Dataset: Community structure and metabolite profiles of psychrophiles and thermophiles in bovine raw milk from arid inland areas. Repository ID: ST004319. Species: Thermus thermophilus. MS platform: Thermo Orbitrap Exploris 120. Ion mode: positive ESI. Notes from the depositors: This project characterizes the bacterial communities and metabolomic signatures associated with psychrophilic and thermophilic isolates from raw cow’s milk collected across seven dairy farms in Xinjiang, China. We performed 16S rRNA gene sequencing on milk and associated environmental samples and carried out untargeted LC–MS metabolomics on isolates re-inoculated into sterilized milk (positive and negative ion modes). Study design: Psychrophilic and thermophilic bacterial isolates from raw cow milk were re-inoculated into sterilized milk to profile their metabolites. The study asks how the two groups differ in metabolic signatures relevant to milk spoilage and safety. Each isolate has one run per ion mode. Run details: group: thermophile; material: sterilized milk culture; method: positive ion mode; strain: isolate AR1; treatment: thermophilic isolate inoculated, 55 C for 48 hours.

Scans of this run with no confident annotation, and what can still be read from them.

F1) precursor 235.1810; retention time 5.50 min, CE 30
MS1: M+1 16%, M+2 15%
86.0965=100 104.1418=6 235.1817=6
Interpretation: Likely formula C14H22N2O ([M+H]+, ion C14H23N2O+). This scan alone may not settle the call.
Annotated peaks: 235.1817 = precursor; 86.0965 = C5H12N+

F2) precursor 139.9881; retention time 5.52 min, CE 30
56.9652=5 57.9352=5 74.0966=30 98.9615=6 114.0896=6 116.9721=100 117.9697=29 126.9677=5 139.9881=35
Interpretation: Likely inorganic or metal-containing ion.

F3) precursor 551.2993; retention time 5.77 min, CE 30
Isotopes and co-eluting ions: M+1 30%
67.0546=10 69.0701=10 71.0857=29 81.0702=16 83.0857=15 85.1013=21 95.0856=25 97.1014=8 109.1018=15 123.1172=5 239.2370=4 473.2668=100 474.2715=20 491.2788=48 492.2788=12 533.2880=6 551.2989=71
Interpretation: Tentative composition C31H44NaO7+.
Annotated peaks: 551.2989 = precursor; 533.2880 = C31H42NaO6+; 491.2788 = C29H40NaO5+; 473.2668 = C29H38NaO4+; 239.2370 = C16H31O+; 123.1172 = C9H15+; 109.1018 = C8H13+; 97.1014 = C7H13+; 95.0856 = C7H11+; 85.1013 = C6H13+; 83.0857 = C6H11+; 81.0702 = C6H9+; 71.0857 = C5H11+; 69.0701 = C5H9+; 67.0546 = C5H7+
